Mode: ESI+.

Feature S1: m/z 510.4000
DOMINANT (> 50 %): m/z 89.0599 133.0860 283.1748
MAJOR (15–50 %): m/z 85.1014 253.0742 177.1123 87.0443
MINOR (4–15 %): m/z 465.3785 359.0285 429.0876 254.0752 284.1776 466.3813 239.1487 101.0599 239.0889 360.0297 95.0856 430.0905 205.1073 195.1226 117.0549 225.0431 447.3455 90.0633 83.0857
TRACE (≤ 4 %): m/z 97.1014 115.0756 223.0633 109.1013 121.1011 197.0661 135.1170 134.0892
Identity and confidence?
C26H56NO8+; most likely C26H52O8 as [M+NH4]+. No structure assigned. Confidence 0.72. Eluted at 11.2 min.
Peak formulas, by exact mass: m/z 83.0857 C6H11+; m/z 85.1014 C6H13+; m/z 87.0443 C4H7O2+; m/z 89.0599 C4H9O2+; m/z 95.0856 C7H11+; m/z 101.0599 C5H9O2+; m/z 117.0549 C5H9O3+; m/z 133.0860 C6H13O3+; m/z 177.1123 C8H17O4+; m/z 195.1226 C8H19O5+; m/z 205.1073 C9H17O5+; m/z 239.1487 C10H23O6+; m/z 283.1748 C12H27O7+; m/z 465.3785 C25H53O7+ (CH3NO lost)

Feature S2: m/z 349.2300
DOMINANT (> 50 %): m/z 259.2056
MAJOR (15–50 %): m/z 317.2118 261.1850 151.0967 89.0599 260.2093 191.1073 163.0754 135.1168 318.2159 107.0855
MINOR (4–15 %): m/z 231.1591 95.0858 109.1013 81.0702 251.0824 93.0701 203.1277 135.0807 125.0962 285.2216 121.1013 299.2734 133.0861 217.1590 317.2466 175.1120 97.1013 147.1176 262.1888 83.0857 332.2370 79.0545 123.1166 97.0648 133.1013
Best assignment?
Small ions: 147.1176 C11H15+, 135.1168 C10H15+, 135.0807 C9H11O+, 133.0861 C6H13O3+, 121.1013 C9H13+, 109.1013 C8H13+, 107.0855 C8H11+, 97.1013 C7H13+, 95.0858 C7H11+, 93.0701 C7H9+, 89.0599 C4H9O2+, 83.0857 C6H11+, 81.0702 C6H9+. No confident formula. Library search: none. Eluted at 11.2 min.

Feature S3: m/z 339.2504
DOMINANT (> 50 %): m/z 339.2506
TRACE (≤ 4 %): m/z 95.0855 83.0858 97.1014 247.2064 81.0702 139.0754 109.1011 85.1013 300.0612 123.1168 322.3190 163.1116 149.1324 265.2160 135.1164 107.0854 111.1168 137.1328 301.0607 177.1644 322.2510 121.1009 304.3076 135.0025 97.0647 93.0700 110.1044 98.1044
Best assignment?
Best ion formula, uncertain: C18H36NaO4+. Another ion of the same compound would help confirm this. Confidence 0.74. Eluted at 11.2 min.
Peak formulas, by exact mass: m/z 81.0702 C6H9+; m/z 83.0858 C6H11+; m/z 85.1013 C6H13+; m/z 93.0700 C7H9+; m/z 95.0855 C7H11+; m/z 97.0647 C6H9O+; m/z 97.1014 C7H13+; m/z 107.0854 C8H11+; m/z 109.1011 C8H13+; m/z 111.1168 C8H15+; m/z 121.1009 C9H13+; m/z 123.1168 C9H15+; m/z 135.1164 C10H15+; m/z 137.1328 C10H17+; m/z 139.0754 C8H11O2+; m/z 149.1324 C11H17+; m/z 163.1116 C11H15O+; m/z 177.1644 C13H21+; m/z 247.2064 C17H27O+ (CH9NaO3 lost); m/z 265.2160 C17H29O2+ (CH7NaO2 lost); m/z 339.2506 C18H36NaO4+ (precursor)

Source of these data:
Source given for the study: environmental samples
Mass spectrometer: Q Exactive
Preparation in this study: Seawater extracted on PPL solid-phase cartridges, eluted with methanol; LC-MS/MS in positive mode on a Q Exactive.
Sample: method: positive mode; extract: PPL solid-phase extraction; material: seawater dissolved organic matter
Study: Marine DOM Hawaii K-Bay Survey
Tags: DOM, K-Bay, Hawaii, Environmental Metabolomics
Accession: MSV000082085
